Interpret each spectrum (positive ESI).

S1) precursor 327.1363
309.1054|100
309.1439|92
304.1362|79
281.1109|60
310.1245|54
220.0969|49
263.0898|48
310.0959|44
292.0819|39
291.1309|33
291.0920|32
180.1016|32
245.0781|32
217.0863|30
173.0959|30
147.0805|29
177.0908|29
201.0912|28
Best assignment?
Not annotated. Eluted at 2.3 min.

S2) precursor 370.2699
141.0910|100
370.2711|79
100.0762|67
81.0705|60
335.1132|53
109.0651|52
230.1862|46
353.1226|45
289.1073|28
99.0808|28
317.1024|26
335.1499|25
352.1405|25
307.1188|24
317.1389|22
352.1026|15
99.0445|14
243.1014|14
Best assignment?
Fragments with one fitting formula: 141.0910 C8H13O2+, 109.0651 C7H9O+, 100.0762 C5H10NO+, 99.0808 C6H11O+, 99.0445 C5H7O2+, 81.0705 C6H9+. Tentative formulas, best first: C19H36N3O4+, score 0.21. Eluted at 3.4 min.

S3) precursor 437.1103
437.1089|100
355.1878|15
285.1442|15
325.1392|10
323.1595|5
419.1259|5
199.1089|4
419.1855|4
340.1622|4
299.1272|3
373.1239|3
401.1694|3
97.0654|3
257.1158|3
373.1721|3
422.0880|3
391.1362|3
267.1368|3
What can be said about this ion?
Fragments with one fitting formula: 97.0654 C6H9O+. Eluted at 4.6 min.

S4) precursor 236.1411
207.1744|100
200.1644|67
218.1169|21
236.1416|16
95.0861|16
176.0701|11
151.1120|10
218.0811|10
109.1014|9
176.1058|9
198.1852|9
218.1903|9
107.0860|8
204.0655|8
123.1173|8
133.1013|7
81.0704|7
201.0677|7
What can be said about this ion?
Losses from the precursor: HCl to 200.1644. Fragments with one fitting formula: 151.1120 C10H15O+, 123.1173 C9H15+, 109.1014 C8H13+, 107.0860 C8H11+, 95.0861 C7H11+, 81.0704 C6H9+. Eluted at 5.3 min.

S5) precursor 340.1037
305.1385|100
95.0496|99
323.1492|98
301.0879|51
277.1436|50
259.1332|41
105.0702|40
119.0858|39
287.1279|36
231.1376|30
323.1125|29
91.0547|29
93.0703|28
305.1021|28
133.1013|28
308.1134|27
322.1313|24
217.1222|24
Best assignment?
Fragments with one fitting formula: 119.0858 C9H11+, 105.0702 C8H9+, 95.0496 C6H7O+, 93.0703 C7H9+, 91.0547 C7H7+. Possible markers: 91.0547 (benzyl or tropylium). Eluted at 5.4 min.

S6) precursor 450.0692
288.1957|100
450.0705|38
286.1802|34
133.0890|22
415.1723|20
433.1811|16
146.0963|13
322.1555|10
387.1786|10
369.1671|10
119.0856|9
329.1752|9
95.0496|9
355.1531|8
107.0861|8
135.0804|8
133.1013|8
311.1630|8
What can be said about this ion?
Fragments with one fitting formula: 146.0963 C10H12N+, 135.0804 C9H11O+, 119.0856 C9H11+, 107.0861 C8H11+, 95.0496 C6H7O+. Eluted at 7.4 min.

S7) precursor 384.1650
349.1647|100
192.1384|82 (C12H18NO+)
335.1491|82
367.1749|76
193.1419|76
321.1697|71
289.1437|66 (C17H21O4+)
349.1278|63 (C18H21O7+)
307.1545|57 (C17H23O5+)
331.1172|57 (C18H19O6+)
317.1389|54
119.0493|49 (C8H7O+)
349.2016|47
247.0970|46 (C14H15O4+)
229.1220|46 (C15H17O2+)
243.1387|43 (C16H19O2+)
271.1335|42 (C17H19O3+)
243.1017|41 (C15H15O3+)
Best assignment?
Best ion formula, uncertain: C18H26NO8+. Eluted at 7.8 min.

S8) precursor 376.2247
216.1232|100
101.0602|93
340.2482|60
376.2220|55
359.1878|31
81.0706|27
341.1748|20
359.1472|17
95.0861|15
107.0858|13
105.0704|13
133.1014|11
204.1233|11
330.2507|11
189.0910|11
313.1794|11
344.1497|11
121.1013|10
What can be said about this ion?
Losses from the precursor: HCl to 340.2482. Fragments with one fitting formula: 121.1013 C9H13+, 107.0858 C8H11+, 105.0704 C8H9+, 101.0602 C5H9O2+, 95.0861 C7H11+, 81.0706 C6H9+. Eluted at 8.3 min.

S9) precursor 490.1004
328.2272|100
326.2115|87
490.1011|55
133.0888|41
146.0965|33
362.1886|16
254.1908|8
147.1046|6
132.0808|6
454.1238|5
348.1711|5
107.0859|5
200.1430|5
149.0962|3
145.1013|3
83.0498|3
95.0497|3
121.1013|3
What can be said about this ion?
Fragments with one fitting formula: 146.0965 C10H12N+, 132.0808 C9H10N+. Eluted at 8.7 min.

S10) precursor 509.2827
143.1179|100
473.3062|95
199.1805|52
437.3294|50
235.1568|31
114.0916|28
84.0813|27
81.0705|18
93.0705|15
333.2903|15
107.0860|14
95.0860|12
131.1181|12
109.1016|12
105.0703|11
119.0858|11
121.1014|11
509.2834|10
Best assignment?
Losses from the precursor: HCl to 473.3062. Fragments with one fitting formula: 143.1179 C7H15N2O+, 131.1181 C6H15N2O+, 121.1014 C9H13+, 119.0858 C9H11+, 114.0916 C6H12NO+, 109.1016 C8H13+, 107.0860 C8H11+, 105.0703 C8H9+, 95.0860 C7H11+, 93.0705 C7H9+, 84.0813 C5H10N+, 81.0705 C6H9+. Possible markers: 84.0813 (lysine or pipecolate immonium). Eluted at 9.7 min.

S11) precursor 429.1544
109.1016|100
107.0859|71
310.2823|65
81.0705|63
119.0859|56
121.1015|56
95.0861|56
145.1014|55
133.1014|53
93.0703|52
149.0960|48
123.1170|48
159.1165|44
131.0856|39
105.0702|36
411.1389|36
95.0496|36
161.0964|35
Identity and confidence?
Fragments with one fitting formula: 159.1165 C12H15+, 131.0856 C10H11+, 123.1170 C9H15+, 121.1015 C9H13+, 119.0859 C9H11+, 109.1016 C8H13+, 107.0859 C8H11+, 105.0702 C8H9+, 95.0861 C7H11+, 95.0496 C6H7O+, 93.0703 C7H9+, 81.0705 C6H9+. Eluted at 10.4 min.

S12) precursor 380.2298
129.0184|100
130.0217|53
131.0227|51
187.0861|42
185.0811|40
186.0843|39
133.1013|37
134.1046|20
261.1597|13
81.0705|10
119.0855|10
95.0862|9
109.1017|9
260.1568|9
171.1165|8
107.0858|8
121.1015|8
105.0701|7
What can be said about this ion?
Fragments with one fitting formula: 171.1165 C13H15+, 129.0184 C5H5O4+, 121.1015 C9H13+, 119.0855 C9H11+, 109.1017 C8H13+, 107.0858 C8H11+, 105.0701 C8H9+, 95.0862 C7H11+, 81.0705 C6H9+. Eluted at 10.5 min.

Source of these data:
Source given for the study: environmental samples
Instrument: Q Exactive
Preparation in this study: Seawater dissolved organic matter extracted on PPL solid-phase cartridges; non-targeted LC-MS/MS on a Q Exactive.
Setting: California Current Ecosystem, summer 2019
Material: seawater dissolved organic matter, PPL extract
Extract: PPL solid-phase extraction
Study: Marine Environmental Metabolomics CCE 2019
